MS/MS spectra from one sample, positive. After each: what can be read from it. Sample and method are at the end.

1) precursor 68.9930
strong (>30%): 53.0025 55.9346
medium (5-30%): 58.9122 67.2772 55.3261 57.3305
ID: Reads as inorganic or metal-containing ion. Estimated probability 0.80. RT 1097 s.

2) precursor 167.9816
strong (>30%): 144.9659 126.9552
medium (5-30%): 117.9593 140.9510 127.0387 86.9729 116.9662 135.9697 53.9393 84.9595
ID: Reads as inorganic or metal-containing ion. Estimated probability 0.80. RT 1098 s.

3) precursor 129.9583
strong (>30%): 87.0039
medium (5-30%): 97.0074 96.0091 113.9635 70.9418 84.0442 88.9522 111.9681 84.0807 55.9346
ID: No confident formula. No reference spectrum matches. RT 1098 s.

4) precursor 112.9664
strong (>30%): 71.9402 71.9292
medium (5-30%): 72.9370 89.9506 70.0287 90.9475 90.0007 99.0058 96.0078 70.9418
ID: Reads as inorganic or metal-containing ion. Estimated probability 0.80. RT 1099 s.

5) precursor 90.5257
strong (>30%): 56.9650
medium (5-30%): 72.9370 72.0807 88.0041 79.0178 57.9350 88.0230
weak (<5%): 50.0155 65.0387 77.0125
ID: No confident formula. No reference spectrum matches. RT 1101 s.

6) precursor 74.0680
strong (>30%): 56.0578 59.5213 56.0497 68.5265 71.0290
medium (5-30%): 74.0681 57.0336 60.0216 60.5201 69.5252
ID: Composition C4H9O+; not identified further. What was isolated is the M+1 isotope of that ion. RT 1101 s.

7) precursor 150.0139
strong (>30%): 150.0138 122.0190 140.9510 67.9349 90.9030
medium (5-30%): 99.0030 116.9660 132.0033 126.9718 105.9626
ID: Reads as inorganic or metal-containing ion. Estimated probability 0.80. RT 1103 s.

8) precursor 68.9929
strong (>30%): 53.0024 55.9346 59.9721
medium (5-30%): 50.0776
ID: Reads as inorganic or metal-containing ion. A better scan would help confirm this. Estimated probability 0.78. RT 1104 s.

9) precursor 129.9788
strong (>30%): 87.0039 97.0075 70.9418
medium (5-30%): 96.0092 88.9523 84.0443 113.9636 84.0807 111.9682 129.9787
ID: Neutral losses: H2O to 111.9682. No confident formula. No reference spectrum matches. RT 1104 s.

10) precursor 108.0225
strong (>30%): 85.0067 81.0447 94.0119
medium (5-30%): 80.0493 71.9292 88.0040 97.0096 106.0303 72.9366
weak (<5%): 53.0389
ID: No confident formula. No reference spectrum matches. RT 1104 s.

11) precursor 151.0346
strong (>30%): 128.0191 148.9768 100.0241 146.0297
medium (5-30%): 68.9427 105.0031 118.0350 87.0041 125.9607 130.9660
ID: No confident formula. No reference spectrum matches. RT 1105 s.

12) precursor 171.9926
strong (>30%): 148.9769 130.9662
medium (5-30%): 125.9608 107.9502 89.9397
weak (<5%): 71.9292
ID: Reads as inorganic or metal-containing ion. Estimated probability 0.80. RT 1105 s.

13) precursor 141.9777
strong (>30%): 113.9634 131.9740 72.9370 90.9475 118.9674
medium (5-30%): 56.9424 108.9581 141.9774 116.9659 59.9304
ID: Reads as inorganic or metal-containing ion. Estimated probability 0.80. RT 1106 s.

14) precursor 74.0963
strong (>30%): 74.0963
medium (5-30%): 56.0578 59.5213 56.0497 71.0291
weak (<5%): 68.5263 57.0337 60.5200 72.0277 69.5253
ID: Best ion formula, uncertain: C4H12N+. RT 1106 s.

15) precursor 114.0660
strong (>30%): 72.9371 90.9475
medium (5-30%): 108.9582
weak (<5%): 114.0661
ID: Best ion formula, uncertain: C4H8N3O+. This spectrum alone may not be enough to confirm it. Much of the strong signal is not assigned to this ion. RT 1106 s.

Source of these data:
Sample origin: Homo sapiens
Preparation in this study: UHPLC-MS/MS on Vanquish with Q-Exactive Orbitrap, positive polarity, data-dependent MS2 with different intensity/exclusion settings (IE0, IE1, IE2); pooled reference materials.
Sample metadata: method: LC-MS/MS positive, data-dependent MS2 setting IE2; material: serum (reference material SRM 971)
Study: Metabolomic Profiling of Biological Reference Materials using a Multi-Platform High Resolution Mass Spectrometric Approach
